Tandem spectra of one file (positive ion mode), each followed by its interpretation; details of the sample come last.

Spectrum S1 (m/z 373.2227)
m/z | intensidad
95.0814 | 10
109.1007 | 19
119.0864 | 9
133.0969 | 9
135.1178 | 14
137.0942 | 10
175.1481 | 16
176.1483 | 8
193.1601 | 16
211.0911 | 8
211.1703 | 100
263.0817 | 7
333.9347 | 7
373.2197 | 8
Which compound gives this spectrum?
Losses from the precursor: C6H10O5 to 211.1703. C19H33O7+; most likely C19H32O7 as [M+H]+. No structure assigned. RT = 193 s

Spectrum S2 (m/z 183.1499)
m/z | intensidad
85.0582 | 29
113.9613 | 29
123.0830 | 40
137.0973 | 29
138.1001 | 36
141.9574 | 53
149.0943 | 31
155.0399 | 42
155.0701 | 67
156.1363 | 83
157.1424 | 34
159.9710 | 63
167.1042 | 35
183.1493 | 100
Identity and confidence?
Ion formula C10H19N2O+; adduct and structure open. This scan alone may not settle the call. Much of the strong signal is not assigned to this ion. RT = 193 s

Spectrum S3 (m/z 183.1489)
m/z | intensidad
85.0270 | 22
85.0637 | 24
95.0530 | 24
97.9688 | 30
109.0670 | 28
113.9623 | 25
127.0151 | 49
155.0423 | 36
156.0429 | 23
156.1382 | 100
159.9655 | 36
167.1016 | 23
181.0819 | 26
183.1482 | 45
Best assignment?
Losses from the precursor: HCN to 156.1382. Ion formula C10H19N2O+; adduct and structure open. This scan alone may not settle the call. Much of the strong signal is not assigned to this ion. RT = 194 s

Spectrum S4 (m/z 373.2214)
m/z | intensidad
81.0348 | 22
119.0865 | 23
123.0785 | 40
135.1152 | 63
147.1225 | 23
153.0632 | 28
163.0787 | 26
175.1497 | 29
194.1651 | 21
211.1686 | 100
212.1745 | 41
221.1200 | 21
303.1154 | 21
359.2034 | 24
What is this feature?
Losses from the precursor: C6H10O5 to 211.1686. Ion formula C19H33O7+; adduct and structure open. This scan alone may not settle the call. Much of the strong signal is not assigned to this ion. RT = 194 s

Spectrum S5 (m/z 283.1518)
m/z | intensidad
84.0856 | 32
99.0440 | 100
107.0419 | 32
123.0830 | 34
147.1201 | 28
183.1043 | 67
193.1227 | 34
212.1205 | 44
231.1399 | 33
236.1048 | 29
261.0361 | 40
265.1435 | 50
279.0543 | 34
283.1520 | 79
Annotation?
Fragments with one fitting formula: 99.0440 C5H7O2+. RT = 194 s

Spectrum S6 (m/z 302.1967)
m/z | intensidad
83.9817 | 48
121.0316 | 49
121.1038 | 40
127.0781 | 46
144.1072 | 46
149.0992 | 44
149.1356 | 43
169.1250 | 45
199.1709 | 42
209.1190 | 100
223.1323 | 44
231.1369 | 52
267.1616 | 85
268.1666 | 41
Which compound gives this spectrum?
Ion formula probably C15H28NO5+. Much of the strong signal is not assigned to this ion. RT = 194 s

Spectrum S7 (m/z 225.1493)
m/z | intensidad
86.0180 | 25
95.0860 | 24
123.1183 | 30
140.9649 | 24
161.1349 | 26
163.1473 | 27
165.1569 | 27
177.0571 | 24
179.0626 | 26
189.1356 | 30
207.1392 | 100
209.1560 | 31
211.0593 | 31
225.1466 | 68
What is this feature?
Losses from the precursor: H2O to 207.1392. Fragments with one fitting formula: 95.0860 C7H11+. RT = 196 s

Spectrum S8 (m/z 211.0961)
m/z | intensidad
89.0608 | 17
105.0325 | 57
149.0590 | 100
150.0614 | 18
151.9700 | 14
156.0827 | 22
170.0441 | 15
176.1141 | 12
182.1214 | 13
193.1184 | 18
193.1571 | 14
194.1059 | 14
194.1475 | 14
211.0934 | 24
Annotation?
Ion formula C11H15O4+; adduct and structure open. This scan alone may not settle the call. RT = 196 s

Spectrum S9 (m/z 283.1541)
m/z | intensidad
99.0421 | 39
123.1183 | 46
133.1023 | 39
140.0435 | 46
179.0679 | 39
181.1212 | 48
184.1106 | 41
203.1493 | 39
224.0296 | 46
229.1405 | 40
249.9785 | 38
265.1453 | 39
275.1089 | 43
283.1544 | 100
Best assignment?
Ion formula probably C15H23O5+. This scan alone may not settle the call. Much of the strong signal is not assigned to this ion. RT = 196 s

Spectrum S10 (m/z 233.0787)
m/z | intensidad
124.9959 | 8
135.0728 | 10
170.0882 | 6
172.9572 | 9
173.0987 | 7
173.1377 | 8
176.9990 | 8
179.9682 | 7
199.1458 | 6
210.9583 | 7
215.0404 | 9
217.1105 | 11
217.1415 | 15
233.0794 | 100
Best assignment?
Ion formula probably C11H14NaO4+. This ion alone may not settle the call. RT = 196 s

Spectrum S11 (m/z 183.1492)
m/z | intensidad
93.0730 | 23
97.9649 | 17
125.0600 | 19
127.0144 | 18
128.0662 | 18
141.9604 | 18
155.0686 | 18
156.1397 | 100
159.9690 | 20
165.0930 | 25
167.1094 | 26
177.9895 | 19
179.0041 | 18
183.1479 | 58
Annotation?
Ion formula C10H19N2O+; adduct and structure open. This scan alone may not settle the call. Much of the strong signal is not assigned to this ion. RT = 197 s

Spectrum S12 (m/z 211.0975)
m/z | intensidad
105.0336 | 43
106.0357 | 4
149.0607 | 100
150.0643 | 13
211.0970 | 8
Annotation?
Ion formula probably C11H15O4+. This scan alone may not settle the call. RT = 198 s

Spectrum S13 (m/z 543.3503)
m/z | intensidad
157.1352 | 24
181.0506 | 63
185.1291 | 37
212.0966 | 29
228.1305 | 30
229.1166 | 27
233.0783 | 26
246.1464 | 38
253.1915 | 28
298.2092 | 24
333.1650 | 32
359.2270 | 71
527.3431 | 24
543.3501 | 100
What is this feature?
Ion formula probably C25H47N6O7+. RT = 198 s

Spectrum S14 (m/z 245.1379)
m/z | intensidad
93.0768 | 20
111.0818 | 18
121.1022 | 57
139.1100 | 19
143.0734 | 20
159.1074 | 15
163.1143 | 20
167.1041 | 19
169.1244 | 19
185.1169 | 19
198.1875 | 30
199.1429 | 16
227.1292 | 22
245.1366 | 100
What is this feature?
Losses from the precursor: C2H4O2 to 185.1169. RT = 199 s

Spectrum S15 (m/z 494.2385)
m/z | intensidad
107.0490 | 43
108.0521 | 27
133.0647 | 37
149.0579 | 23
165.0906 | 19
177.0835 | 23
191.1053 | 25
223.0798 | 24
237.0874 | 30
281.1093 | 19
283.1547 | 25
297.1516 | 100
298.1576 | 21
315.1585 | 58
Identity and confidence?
Ion formula C25H36NO9+; adduct and structure open. RT = 200 s

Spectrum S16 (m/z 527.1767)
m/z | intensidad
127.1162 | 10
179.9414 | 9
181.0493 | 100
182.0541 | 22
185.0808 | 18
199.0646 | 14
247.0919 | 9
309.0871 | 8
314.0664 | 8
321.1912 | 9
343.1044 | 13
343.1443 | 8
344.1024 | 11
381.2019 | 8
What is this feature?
C24H31O13+; most likely C24H30O13 as [M+H]+. No structure assigned. This scan alone may not settle the call. RT = 201 s.
Candidates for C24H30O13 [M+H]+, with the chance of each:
COc1cc(C(=O)OCC2OC(Oc3cc(OC)c(OC)c(OC)c3)C(O)C(O)C2O)cc(OC)c1O, p=0.16
other, p=0.84

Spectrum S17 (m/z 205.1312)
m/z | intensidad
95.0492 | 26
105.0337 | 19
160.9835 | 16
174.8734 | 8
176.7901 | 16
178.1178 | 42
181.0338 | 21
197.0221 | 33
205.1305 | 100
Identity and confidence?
Ion formula C10H18N2NaO+; adduct and structure open. This ion alone may not settle the call. RT = 204 s

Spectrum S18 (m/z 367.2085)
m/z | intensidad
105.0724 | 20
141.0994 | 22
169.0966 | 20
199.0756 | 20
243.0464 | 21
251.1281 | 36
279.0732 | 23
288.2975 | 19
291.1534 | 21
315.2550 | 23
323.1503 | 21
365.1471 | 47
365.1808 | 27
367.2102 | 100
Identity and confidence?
No confident match or formula. RT = 204 s

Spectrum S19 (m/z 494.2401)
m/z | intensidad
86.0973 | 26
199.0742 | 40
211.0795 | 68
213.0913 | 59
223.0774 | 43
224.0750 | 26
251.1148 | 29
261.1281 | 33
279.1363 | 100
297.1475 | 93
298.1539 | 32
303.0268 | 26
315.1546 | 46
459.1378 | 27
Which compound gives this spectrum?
Ion formula C25H36NO9+; adduct and structure open. This scan alone may not settle the call. RT = 204 s

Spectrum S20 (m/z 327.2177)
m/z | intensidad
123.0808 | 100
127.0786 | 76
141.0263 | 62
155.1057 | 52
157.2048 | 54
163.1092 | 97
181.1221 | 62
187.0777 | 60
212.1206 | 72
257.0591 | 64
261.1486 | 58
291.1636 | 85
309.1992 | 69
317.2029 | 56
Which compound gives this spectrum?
Ion formula probably C18H31O5+. This scan alone may not settle the call. Much of the strong signal is not assigned to this ion. RT = 208 s

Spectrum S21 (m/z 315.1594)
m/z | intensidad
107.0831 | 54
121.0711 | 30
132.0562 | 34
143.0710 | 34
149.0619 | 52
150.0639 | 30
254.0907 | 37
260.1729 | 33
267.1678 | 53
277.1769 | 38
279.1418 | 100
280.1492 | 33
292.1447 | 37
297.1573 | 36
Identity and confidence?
Ion formula probably C19H23O4+. Much of the strong signal is not assigned to this ion. RT = 209 s

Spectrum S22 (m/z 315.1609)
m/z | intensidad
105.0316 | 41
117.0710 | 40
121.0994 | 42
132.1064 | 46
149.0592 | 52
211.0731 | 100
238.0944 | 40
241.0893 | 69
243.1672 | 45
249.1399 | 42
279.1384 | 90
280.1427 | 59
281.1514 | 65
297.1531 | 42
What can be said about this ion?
Losses from the precursor: 2 H2O to 279.1384. Ion formula probably C19H23O4+. This scan alone may not settle the call. Much of the strong signal is not assigned to this ion. RT = 211 s

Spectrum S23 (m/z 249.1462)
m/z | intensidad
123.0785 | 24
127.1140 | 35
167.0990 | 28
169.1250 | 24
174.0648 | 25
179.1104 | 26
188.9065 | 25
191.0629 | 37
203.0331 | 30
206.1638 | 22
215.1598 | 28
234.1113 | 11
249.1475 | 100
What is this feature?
Ion formula probably C13H22NaO3+. This ion alone may not settle the call. Much of the strong signal is not assigned to this ion. RT = 214 s

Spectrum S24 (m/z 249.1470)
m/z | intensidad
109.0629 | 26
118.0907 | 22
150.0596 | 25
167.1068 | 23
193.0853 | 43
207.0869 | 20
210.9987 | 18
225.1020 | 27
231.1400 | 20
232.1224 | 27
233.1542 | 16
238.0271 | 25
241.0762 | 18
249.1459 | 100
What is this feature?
Ion formula probably C13H22NaO3+. This ion alone may not settle the call. RT = 215 s

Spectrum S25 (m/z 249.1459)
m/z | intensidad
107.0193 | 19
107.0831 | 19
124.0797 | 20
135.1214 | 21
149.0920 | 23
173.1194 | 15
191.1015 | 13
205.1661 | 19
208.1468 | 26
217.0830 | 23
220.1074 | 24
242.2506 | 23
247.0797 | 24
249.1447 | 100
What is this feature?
Ion formula probably C13H22NaO3+. This ion alone may not settle the call. Much of the strong signal is not assigned to this ion. RT = 216 s

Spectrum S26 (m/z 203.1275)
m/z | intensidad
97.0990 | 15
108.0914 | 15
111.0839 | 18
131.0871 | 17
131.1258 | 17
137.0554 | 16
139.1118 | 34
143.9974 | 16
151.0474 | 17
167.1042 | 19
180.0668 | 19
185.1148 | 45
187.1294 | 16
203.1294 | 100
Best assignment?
Losses from the precursor: CH2O2 + H2O to 139.1118. Fragments with one fitting formula: 139.1118 C9H15O+. RT = 218 s

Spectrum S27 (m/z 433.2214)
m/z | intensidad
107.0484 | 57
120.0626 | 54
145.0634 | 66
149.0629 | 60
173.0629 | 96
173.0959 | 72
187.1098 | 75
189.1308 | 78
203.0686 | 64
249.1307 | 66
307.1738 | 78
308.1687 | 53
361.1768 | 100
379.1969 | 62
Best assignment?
Ion formula probably C24H33O7+. This scan alone may not settle the call. Much of the strong signal is not assigned to this ion. RT = 221 s

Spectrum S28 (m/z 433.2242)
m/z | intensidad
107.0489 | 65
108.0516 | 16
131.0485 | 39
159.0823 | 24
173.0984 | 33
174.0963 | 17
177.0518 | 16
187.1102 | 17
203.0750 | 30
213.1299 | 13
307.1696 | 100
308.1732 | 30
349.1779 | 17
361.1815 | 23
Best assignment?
Ion formula probably C24H33O7+. This scan alone may not settle the call. RT = 222 s

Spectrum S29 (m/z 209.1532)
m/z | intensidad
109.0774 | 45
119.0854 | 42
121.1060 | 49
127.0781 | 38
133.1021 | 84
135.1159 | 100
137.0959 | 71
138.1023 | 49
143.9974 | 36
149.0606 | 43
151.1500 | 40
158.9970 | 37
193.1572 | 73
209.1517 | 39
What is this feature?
Ion formula probably C13H21O2+. This scan alone may not settle the call. Much of the strong signal is not assigned to this ion. RT = 223 s

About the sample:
Organism or sample type: Homo sapiens
MS platform: maXis
This injection: method: C18 reverse phase, ESI positive, maXis; material: skin swab; clinical group: psoriasis; extract: ethanol-water (1:1)
Title: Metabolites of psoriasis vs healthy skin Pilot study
